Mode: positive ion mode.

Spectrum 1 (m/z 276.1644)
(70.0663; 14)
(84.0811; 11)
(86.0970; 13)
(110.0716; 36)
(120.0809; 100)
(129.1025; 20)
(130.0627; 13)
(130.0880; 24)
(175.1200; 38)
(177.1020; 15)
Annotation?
By mass alone: 86.0970 C5H12N+, 84.0811 C5H10N+. RT 2.6 min.

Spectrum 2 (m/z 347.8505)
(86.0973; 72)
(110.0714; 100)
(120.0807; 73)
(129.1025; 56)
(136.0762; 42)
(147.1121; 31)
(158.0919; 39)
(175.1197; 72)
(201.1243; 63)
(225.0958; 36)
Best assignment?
By mass alone: 86.0973 C5H12N+. Often a marker: 86.0973 (leucine or isoleucine immonium); isomers are possible. RT 2.6 min.

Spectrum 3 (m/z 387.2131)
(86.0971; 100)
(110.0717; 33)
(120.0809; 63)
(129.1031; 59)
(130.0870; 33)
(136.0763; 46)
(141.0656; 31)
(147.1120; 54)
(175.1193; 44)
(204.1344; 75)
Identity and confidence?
By mass alone: 141.0656 C6H9N2O2+, 130.0870 C6H12NO2+, 86.0971 C5H12N+. Tentative formulas, best first: C18H31N2O7+ 0.18. RT 2.6 min.

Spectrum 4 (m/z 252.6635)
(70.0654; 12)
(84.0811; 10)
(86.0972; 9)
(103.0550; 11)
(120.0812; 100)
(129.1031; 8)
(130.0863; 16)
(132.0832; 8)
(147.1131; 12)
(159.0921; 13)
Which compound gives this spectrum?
Not annotated. RT 2.6 min.

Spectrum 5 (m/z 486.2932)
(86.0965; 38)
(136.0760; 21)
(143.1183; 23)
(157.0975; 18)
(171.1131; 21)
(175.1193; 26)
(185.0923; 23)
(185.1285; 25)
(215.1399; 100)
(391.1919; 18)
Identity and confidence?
Best ion formula, uncertain: C22H40N5O7+. RT 2.8 min.
Assigned peaks: m/z 215.1399 C10H19N2O3+; m/z 185.1285 C9H17N2O2+; m/z 185.0923 C8H13N2O3+; m/z 171.1131 C8H15N2O2+; m/z 157.0975 C7H13N2O2+; m/z 143.1183 C7H15N2O+; m/z 86.0965 C5H12N+

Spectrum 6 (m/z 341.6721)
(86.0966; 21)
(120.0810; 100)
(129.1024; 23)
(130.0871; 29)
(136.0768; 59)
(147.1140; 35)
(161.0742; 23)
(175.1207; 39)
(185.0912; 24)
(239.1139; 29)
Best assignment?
By mass alone: 130.0871 C6H12NO2+, 86.0966 C5H12N+. Often a marker: 86.0966 (leucine or isoleucine immonium); isomers are possible. RT 2.7 min.

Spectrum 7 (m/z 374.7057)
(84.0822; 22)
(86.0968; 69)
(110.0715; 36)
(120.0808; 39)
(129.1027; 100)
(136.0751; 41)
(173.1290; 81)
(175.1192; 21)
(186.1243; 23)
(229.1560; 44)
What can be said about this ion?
By mass alone: 86.0968 C5H12N+. Often a marker: 86.0968 (leucine or isoleucine immonium); isomers are possible. RT 2.7 min.

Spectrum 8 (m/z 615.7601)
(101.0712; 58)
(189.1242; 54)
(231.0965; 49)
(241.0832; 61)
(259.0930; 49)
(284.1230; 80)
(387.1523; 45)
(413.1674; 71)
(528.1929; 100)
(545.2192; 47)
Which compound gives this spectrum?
By mass alone: 101.0712 C4H9N2O+. RT 2.5 min.

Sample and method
Species: Mus musculus
Instrument: impact
Preparation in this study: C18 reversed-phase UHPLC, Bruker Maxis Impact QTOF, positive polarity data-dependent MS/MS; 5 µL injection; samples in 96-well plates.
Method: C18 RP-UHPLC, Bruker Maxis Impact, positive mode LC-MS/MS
Tags: GNPS, Metabolomics, mus musculus
